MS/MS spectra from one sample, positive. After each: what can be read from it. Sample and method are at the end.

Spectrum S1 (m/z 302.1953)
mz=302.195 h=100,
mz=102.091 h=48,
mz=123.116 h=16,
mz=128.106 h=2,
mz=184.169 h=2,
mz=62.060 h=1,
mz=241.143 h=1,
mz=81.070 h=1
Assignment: [M+H]+ of C15H27NO5; best candidate, uncertain: CC1(C)CC(OC(=O)CCC(=O)O)CC(C)(C)N1CCO. Confidence 0.65. RT 1.9 min.
Peak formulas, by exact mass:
  102.091 C5H12NO+
  123.116 C9H15+ (C6H13NO5 lost)
  128.106 C7H14NO+ (C8H14O4 lost)
  184.169 C11H22NO+ (C4H6O4 lost)
  302.195 precursor
Ranked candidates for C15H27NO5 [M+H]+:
  65% CC1(C)CC(OC(=O)CCC(=O)O)CC(C)(C)N1CCO
  5% CC1(C)CC(O)CC(C)(C)N1CCOC(=O)CCC(=O)O
  4% CCON1C(C)(C)CC(OC(=O)CCC(=O)O)CC1(C)C
  3% CC(O)N1C(C)(C)CC(OC(=O)CCC(=O)O)CC1(C)C
  23% other

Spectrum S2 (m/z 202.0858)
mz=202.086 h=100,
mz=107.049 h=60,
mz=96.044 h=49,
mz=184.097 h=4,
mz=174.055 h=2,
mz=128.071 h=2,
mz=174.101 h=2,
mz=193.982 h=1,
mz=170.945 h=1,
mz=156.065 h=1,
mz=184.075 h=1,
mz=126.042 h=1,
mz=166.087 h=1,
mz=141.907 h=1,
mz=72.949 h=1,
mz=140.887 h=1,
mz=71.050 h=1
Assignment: Ion formula probably C12H12NO2+. Confidence 0.83. RT 1.3 min.
Peak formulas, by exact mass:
  96.044 C5H6NO+ (C7H6O lost)
  107.049 C7H7O+ (C5H5NO lost)
  202.086 precursor
Ranked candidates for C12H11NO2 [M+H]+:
  10% 1-[(4-hydroxyphenyl)methyl]pyrrole-2-carbaldehyde, O=Cc1cccn1Cc1ccc(O)cc1
  10% 4-(pyridin-3-yloxymethyl)phenol, Oc1ccc(COc2cccnc2)cc1
  3% 1-[(4-hydroxyphenyl)methyl]pyridin-4-one, O=c1ccn(Cc2ccc(O)cc2)cc1
  77% other

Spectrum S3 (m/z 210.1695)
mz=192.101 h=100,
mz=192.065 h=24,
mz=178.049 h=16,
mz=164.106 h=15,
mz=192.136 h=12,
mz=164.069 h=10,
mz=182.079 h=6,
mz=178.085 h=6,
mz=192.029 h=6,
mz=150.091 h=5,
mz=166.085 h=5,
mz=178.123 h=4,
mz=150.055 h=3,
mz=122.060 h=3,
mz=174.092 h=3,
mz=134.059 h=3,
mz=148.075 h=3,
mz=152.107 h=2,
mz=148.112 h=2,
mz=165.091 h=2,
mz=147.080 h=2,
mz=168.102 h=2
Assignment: Ion formula probably C9H24NO4+. Another ion of the same compound would help confirm this. RT 1.9 min.

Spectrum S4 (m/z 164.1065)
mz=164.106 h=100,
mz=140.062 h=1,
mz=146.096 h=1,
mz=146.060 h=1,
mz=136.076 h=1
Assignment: Ion C10H14NO+, likely [M+H]+ of C10H13NO; structure open. RT 1.2 min.

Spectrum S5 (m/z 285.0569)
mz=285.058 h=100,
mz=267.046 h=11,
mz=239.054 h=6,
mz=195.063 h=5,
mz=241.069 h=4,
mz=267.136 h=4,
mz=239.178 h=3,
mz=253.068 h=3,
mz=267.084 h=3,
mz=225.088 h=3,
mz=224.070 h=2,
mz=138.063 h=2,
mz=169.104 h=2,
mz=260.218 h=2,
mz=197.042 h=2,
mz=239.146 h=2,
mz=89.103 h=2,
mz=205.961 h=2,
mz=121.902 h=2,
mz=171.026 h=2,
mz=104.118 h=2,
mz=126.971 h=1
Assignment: Ion formula C10H14NaO8+; adduct and structure open. This scan alone may not settle the call. RT 1.3 min.

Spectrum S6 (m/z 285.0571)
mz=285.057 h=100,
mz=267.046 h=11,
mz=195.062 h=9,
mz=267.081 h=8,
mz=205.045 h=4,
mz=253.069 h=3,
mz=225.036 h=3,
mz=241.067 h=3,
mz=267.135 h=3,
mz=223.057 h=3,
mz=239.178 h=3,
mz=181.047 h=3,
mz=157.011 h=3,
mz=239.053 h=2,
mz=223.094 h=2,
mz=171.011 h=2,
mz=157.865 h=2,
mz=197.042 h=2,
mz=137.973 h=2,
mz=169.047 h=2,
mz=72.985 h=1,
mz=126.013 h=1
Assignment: Ion C10H14NaO8+, likely [M+Na]+ of C10H14O8; structure open. RT 1.4 min.

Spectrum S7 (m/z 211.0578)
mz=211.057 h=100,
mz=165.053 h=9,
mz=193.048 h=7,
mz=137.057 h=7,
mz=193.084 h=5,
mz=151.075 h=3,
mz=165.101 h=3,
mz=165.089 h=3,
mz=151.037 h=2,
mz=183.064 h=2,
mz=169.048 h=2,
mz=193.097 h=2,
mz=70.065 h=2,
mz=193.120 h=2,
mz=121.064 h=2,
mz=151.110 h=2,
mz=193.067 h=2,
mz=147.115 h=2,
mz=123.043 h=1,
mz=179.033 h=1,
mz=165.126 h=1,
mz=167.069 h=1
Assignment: Precursor loses H2O to 193.048, CH2O2 to 165.053, C2H4O2 to 151.037, C2H2O3 to 137.057. Formula: undetermined. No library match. RT 1.2 min.

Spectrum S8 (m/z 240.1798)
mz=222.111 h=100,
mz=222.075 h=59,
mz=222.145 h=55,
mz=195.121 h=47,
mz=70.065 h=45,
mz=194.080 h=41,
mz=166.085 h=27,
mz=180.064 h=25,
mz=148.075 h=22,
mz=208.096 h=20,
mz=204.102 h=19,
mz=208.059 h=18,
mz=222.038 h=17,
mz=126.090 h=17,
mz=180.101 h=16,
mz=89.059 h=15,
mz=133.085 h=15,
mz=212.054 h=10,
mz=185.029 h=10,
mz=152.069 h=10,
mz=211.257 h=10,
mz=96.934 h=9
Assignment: Ion formula C10H26NO5+; adduct and structure open. This scan alone may not settle the call. RT 1.7 min.

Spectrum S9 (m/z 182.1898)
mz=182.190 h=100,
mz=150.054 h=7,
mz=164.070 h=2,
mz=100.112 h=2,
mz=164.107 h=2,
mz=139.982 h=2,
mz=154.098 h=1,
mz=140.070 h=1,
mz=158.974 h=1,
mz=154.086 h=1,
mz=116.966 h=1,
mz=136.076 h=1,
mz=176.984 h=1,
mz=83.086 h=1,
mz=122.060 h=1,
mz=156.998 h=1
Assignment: Ion C12H24N+, likely [M+H]+ of C12H23N; structure open. RT 1.4 min.

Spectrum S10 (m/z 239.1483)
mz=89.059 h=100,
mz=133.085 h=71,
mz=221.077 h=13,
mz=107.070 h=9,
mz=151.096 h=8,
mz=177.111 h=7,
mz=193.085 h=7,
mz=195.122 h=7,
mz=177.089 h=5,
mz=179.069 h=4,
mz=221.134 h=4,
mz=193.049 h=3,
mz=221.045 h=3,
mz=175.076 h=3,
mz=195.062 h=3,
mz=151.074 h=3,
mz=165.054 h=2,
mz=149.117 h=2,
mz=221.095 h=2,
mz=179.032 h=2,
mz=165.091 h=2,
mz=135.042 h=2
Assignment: [M+H]+ of C10H22O6; best candidate, uncertain: pentaethylene glycol, OCCOCCOCCOCCOCCO. Confidence 0.59. RT 1.9 min.
Peak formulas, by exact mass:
  89.059 C4H9O2+ (C6H14O4 lost)
  107.070 C4H11O3+ (C6H12O3 lost)
  133.085 C6H13O3+ (C4H10O3 lost)
  151.096 C6H15O4+ (C4H8O2 lost)
  177.111 C8H17O4+ (C2H6O2 lost)
  195.122 C8H19O5+ (C2H4O lost)
Ranked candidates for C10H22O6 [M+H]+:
  59% pentaethylene glycol, OCCOCCOCCOCCOCCO
  41% other

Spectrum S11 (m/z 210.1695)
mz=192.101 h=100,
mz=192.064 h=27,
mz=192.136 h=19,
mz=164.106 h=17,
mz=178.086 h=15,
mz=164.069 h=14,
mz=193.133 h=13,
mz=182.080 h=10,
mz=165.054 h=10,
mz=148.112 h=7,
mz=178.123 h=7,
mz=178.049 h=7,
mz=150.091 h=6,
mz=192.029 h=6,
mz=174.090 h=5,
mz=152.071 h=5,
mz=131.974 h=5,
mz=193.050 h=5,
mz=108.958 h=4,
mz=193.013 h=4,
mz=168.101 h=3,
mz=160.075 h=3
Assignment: Formula: undetermined. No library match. RT 1.7 min.

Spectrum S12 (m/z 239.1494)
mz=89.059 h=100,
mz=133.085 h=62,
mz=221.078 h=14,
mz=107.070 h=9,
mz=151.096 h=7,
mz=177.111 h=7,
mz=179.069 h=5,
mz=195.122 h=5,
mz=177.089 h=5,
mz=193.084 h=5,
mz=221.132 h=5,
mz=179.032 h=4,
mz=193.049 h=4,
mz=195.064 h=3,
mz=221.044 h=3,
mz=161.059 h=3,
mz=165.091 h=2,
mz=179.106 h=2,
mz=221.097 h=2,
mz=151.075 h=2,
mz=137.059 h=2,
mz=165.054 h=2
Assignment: [M+H]+ of C10H22O6; best candidate, uncertain: pentaethylene glycol, OCCOCCOCCOCCOCCO. Confidence 0.59. RT 1.9 min.
Peak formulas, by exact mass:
  89.059 C4H9O2+ (C6H14O4 lost)
  107.070 C4H11O3+ (C6H12O3 lost)
  133.085 C6H13O3+ (C4H10O3 lost)
  151.096 C6H15O4+ (C4H8O2 lost)
  177.111 C8H17O4+ (C2H6O2 lost)
  195.122 C8H19O5+ (C2H4O lost)
Ranked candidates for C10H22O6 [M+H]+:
  59% pentaethylene glycol, OCCOCCOCCOCCOCCO
  41% other

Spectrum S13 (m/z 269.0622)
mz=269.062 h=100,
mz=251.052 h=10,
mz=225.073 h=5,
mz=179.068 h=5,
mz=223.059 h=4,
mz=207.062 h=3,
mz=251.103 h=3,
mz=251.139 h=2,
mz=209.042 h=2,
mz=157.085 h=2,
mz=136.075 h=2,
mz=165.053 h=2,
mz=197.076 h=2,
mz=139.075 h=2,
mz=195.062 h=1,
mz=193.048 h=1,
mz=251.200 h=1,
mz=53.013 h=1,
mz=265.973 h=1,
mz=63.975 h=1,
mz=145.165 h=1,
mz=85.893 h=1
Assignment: Ion formula C10H14NaO7+; adduct and structure open. This scan alone may not settle the call. Confidence 0.94. RT 1.5 min.
Peak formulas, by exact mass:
  139.075 C8H11O2+ (C2H3NaO5 lost)
  157.085 C8H13O3+ (C2HNaO4 lost)
  165.053 C9H9O3+ (CH5NaO4 lost)
  195.062 C8H12NaO4+ (C2H2O3 lost)
  207.062 C9H12NaO4+ (CH2O3 lost)
  209.042 C8H10NaO5+ (C2H4O2 lost)
  225.073 C9H14NaO5+ (CO2 lost)
  251.052 C10H12NaO6+ (H2O lost)
  269.062 precursor

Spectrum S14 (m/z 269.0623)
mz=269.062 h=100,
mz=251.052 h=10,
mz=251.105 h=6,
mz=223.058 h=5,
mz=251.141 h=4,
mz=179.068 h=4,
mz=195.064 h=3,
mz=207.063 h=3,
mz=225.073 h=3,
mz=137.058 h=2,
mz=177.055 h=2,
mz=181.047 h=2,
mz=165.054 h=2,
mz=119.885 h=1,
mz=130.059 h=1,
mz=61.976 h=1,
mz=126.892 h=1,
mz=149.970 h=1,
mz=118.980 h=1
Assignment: Ion formula C10H14NaO7+; adduct and structure open. This scan alone may not settle the call. RT 1.2 min.

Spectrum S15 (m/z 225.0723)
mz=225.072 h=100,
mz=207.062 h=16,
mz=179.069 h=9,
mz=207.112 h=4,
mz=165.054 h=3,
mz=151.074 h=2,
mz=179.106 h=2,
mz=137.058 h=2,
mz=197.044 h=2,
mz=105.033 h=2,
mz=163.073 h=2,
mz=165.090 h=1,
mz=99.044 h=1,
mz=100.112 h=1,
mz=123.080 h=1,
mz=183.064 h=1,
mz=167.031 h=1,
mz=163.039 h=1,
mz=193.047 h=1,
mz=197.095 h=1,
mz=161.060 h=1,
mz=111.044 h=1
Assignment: Ion C9H14NaO5+, likely [M+Na]+ of C9H14O5; structure open. Confidence 0.89. RT 1.4 min.
Peak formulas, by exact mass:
  99.044 C5H7O2+ (C4H7NaO3 lost)
  105.033 C7H5O+ (C2H9NaO4 lost)
  111.044 C6H7O2+ (C3H7NaO3 lost)
  123.080 C8H11O+ (CH3NaO4 lost)
  151.074 C9H11O2+ (H3NaO3 lost)
  163.073 C8H12NaO2+ (CH2O3 lost)
  165.054 C9H9O3+ (H5NaO2 lost)
  167.031 C6H8NaO4+ (C3H6O lost)
  183.064 C9H11O4+ (H3NaO lost)
  207.062 C9H12NaO4+ (H2O lost)
  225.072 precursor

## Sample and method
Source given for the study: environmental samples
Mass spectrometer: LTQ Orbitrap Elite
Material: sea spray aerosol on filter
Title: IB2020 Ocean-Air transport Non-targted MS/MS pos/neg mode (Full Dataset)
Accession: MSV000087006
